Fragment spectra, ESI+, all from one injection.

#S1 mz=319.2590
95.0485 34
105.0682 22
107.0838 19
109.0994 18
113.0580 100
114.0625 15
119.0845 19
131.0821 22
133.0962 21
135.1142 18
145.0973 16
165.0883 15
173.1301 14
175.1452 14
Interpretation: Ion formula probably C19H36NaO2+. Retention 10.4 min.

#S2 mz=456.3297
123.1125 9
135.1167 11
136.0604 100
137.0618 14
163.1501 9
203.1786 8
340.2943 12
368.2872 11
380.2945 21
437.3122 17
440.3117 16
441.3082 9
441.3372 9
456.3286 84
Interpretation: Small ions: 135.1167 C10H15+. Formula: undetermined. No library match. Retention 9.7 min.

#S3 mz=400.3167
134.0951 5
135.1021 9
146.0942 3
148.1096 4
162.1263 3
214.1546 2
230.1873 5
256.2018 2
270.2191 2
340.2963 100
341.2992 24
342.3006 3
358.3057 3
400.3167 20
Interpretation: Mass differences fit C2H4O2 to 340.2963. Small ions: 134.0951 C9H12N+. Ranked ion formulas (unconfirmed): C21H42N3O4+ 0.09. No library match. Retention 10.4 min.

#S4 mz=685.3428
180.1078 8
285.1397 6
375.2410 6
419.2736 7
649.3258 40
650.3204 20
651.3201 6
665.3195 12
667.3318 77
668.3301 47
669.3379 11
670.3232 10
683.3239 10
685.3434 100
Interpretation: Mass differences fit H2O to 667.3318. Formula: undetermined. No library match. Retention 9.6 min.

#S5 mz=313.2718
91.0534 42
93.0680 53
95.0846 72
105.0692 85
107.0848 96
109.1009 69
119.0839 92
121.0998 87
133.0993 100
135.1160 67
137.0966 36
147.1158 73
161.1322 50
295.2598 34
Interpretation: C19H37O3+; most likely C19H36O3 as [M+H]+. No structure assigned. Retention 9.6 min.
Fragment ions: 295.2598: C19H35O2+ (loss of H2O) | 161.1322: C12H17+ (loss of C7H20O3) | 147.1158: C11H15+ (loss of C8H22O3) | 137.0966: C9H13O+ (loss of C10H24O2) | 135.1160: C10H15+ (loss of C9H22O3) | 121.0998: C9H13+ (loss of C10H24O3) | 119.0839: C9H11+ (loss of C10H26O3) | 109.1009: C8H13+ | 107.0848: C8H11+ | 105.0692: C8H9+ | 95.0846: C7H11+ | 91.0534: C7H7+

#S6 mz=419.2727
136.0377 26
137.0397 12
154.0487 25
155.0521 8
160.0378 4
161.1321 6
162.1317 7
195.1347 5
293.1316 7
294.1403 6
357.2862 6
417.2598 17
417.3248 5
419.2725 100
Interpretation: Small ions: 161.1321 C12H17+. Formula: undetermined. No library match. Retention 10.2 min.

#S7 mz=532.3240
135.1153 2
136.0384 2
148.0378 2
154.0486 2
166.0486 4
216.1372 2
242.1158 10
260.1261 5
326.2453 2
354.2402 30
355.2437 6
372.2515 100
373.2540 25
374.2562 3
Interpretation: Ranked ion formulas (unconfirmed): C28H47NNaO7+ 0.12. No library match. Retention 9.5 min.

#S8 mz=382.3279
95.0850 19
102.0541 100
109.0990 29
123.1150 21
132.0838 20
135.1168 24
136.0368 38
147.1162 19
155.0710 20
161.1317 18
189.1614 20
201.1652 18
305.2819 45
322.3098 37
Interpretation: Small ions: 161.1317 C12H17+, 147.1162 C11H15+, 135.1168 C10H15+, 102.0541 C4H8NO2+, 95.0850 C7H11+. Formula: undetermined. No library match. Retention 9.8 min.

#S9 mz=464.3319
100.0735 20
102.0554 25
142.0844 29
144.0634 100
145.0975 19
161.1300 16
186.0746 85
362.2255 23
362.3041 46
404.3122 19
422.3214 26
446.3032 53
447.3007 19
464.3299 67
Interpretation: Mass differences fit C2H2O to 422.3214, C2H4O2 to 404.3122. Small ions: 102.0554 C4H8NO2+. Formula: undetermined. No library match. Retention 9.8 min.

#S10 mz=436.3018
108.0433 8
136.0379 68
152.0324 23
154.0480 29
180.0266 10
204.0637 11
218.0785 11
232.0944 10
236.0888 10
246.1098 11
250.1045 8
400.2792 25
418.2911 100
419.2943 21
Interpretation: Ion formula probably C25H42NO5+. Another ion of the same compound would help confirm this. Retention 10.4 min.
Fragment ions: 418.2911: C25H40NO4+ (loss of H2O) | 250.1045: C13H16NO4+ (loss of C12H26O) | 232.0944: C13H14NO3+ | 204.0637: C11H10NO3+ | 136.0379: C7H6NO2+ | 108.0433: C6H6NO+

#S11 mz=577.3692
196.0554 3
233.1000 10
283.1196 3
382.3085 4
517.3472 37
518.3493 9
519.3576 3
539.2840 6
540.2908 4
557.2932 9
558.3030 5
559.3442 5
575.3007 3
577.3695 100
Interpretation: Ion formula probably C31H54NaO8+. Retention 9.8 min.
Fragment ions: 577.3695: C31H54NaO8+ (precursor) | 517.3472: C29H50NaO6+ (loss of C2H4O2)

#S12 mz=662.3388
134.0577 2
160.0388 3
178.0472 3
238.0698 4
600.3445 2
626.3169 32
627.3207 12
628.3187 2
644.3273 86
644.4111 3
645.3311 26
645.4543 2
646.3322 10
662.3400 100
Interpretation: Mass differences fit H2O to 644.3273, 2 H2O to 626.3169. Ranked ion formulas (unconfirmed): C38H46F2N3O5+ 0.61; C31H52NO14+ 0.38. The first would be C38H45F2N3O5 as [M+H]+. Under C38H46F2N3O5+: fragments: 644.3273 C38H44F2N3O4+, 626.3169 C38H42F2N3O3+, 238.0698 C11H12NO5+. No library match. Retention 9.5 min.

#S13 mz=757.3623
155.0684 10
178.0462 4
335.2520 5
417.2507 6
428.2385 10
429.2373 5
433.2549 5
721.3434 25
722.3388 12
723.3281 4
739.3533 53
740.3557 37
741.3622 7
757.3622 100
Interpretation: Mass differences fit H2O to 739.3533, 2 H2O to 721.3434. Ranked ion formulas (unconfirmed): C38H53N4O12+ 0.17. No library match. Retention 9.7 min.

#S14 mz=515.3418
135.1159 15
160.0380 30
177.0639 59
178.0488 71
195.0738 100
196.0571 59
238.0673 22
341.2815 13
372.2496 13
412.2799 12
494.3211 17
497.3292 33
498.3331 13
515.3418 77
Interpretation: Mass differences fit H2O to 497.3292. Small ions: 135.1159 C10H15+. Formula: undetermined. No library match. Retention 9.9 min.

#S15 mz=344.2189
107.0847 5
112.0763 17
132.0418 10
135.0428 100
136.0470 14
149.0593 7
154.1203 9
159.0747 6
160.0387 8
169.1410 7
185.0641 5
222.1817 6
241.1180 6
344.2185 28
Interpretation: Ion formula C21H30NO3+; adduct and structure open. A better scan would help confirm this. Retention 9.8 min.
Fragment ions: 344.2185: C21H30NO3+ (precursor) | 160.0387: C9H6NO2+ (loss of C12H24O) | 149.0593: C9H9O2+ (loss of C12H21NO) | 135.0428: C8H7O2+ | 107.0847: C8H11+

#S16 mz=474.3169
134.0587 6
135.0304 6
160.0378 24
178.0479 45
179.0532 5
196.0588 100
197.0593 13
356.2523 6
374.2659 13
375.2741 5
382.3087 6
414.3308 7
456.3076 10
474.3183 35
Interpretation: Ion formula probably C28H44NO5+. A better scan would help confirm this. Retention 9.8 min.
Fragment ions: 474.3183: C28H44NO5+ (precursor) | 456.3076: C28H42NO4+ (loss of H2O) | 382.3087: C26H40NO+ (loss of C2H4O4) | 374.2659: C23H36NO3+ (loss of C5H8O2) | 196.0588: C9H10NO4+ | 178.0479: C9H8NO3+ | 160.0378: C9H6NO2+ | 134.0587: C8H8NO+

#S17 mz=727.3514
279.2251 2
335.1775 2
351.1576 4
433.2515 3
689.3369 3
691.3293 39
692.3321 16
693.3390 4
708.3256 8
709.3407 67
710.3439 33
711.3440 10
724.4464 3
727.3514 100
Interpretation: Mass differences fit H2O to 709.3407, 2 H2O to 691.3293. Ranked ion formulas (unconfirmed): C34H56NaO15+ 0.45. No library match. Retention 10.0 min.

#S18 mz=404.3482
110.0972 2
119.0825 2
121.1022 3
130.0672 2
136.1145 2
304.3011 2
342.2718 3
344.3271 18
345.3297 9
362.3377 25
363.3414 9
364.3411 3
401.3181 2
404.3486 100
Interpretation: Mass differences fit C2H2O to 362.3377, C2H4O2 to 344.3271. Formula: undetermined. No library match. Retention 9.8 min.

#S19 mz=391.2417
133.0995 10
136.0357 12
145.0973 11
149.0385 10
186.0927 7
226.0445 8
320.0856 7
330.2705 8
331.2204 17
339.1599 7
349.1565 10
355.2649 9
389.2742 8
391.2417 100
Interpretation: Ion formula probably C21H36NaO5+. A better scan would help confirm this. Retention 10.1 min.

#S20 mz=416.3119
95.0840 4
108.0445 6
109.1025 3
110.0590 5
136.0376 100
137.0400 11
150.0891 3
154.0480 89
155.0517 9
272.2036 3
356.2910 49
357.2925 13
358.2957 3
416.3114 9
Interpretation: Mass differences fit C2H4O2 to 356.2910. Small ions: 108.0445 C6H6NO+. Formula: undetermined. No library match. Retention 10.2 min.

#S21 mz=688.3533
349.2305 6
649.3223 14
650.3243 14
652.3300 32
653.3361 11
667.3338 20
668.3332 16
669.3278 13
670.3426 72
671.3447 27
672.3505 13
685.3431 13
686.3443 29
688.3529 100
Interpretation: Mass differences fit H2O to 670.3426, 2 H2O to 652.3300. Formula: undetermined. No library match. Retention 9.8 min.

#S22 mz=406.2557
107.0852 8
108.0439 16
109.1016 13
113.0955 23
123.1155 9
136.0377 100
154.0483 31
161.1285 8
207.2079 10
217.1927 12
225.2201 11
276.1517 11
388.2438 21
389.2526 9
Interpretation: C23H36NO5+; most likely C23H35NO5 as [M+H]+. No structure assigned. Likely class: Benzene and substituted derivatives. Retention 9.6 min.
Fragment ions: 388.2438: C23H34NO4+ (loss of H2O) | 225.2201: C15H29O+ (loss of C8H7NO4) | 217.1927: C16H25+ (loss of C7H11NO5) | 154.0483: C7H8NO3+ | 136.0377: C7H6NO2+ | 123.1155: C9H15+ | 113.0955: C7H13O+ | 109.1016: C8H13+ | 108.0439: C6H6NO+ | 107.0852: C8H11+
Structure candidates for C23H35NO5 [M+H]+, most likely first: CCCCCCC(=O)CCCCCCCCC(=O)Nc1ccc(O)c(C(=O)O)c1 (in silico) 11% | something else 89%

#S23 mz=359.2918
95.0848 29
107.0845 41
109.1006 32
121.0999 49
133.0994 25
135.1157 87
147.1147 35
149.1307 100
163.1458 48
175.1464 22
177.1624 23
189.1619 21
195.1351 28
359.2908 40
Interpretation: [M+H-H2O]+ of C24H40O3; a weak lead is Lithocholic acid, CC(CCC(=O)O)C1CCC2C3CCC4CC(O)CCC4(C)C3CCC12C or something close to it. Likely class: Steroids and steroid derivatives. Retention 9.9 min.
Fragment ions: 359.2908: C24H39O2+ (precursor) | 189.1619: C14H21+ (loss of C10H18O2) | 177.1624: C13H21+ (loss of C11H18O2) | 175.1464: C13H19+ (loss of C11H20O2) | 149.1307: C11H17+ | 135.1157: C10H15+ | 121.0999: C9H13+ | 109.1006: C8H13+ | 107.0845: C8H11+ | 95.0848: C7H11+
Structure candidates for C24H40O3 [M+H-H2O]+, most likely first: Lithocholic acid, CC(CCC(=O)O)C1CCC2C3CCC4CC(O)CCC4(C)C3CCC12C 42% | CC(CCC(=O)O)C1CCC2C3CCC4CCCC(O)C4(C)C3CCC12C 4% | CC(CCC1CCC2C3CCC4CC(O)CCC4(C)C3CCC12C)C(=O)O 3% | something else 51%

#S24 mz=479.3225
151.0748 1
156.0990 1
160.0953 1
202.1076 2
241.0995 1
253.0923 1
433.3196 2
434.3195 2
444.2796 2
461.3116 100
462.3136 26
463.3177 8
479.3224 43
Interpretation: Mass differences fit H2O to 461.3116. Ranked ion formulas (unconfirmed): C24H47O9+ 0.71. The first would be C24H46O9 as [M+H]+. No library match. Retention 10.1 min.

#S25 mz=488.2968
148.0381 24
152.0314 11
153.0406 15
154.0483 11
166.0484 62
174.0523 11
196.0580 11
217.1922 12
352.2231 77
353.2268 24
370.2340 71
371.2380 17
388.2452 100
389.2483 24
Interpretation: C28H42NO6+; most likely C28H41NO6 as [M+H]+. No structure assigned. Retention 9.8 min.
Fragment ions: 388.2452: C23H34NO4+ (loss of C5H8O2) | 370.2340: C23H32NO3+ (loss of C5H10O3) | 166.0484: C8H8NO3+ | 154.0483: C7H8NO3+ | 153.0406: C7H7NO3+• | 148.0381: C8H6NO2+

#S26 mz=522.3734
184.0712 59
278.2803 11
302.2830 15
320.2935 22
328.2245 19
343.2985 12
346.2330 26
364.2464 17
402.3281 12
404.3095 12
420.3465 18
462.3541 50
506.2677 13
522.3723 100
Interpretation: Mass differences fit C2H4O2 to 462.3541. Formula: undetermined. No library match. Retention 9.5 min.

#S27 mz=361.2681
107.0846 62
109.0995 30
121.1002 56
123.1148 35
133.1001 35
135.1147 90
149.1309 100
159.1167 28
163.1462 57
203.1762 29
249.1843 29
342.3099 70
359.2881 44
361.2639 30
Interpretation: Small ions: 159.1167 C12H15+, 133.1001 C10H13+, 121.1002 C9H13+, 107.0846 C8H11+. Formula: undetermined. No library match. Retention 10.1 min.

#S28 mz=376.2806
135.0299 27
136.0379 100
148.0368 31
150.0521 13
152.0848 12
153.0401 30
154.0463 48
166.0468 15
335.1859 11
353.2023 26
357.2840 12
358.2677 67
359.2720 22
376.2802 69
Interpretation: Ion formula probably C21H39NNaO3+. A better scan would help confirm this. Retention 10.0 min.

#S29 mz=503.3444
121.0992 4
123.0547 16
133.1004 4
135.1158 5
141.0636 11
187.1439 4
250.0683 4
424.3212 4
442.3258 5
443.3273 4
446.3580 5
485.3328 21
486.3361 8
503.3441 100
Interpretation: Mass differences fit H2O to 485.3328. Small ions: 135.1158 C10H15+, 133.1004 C10H13+. Formula: undetermined. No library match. Retention 9.5 min.

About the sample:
Organisms in the study include: Homo sapiens, Rattus norvegicus
MS platform: maXis
Preparation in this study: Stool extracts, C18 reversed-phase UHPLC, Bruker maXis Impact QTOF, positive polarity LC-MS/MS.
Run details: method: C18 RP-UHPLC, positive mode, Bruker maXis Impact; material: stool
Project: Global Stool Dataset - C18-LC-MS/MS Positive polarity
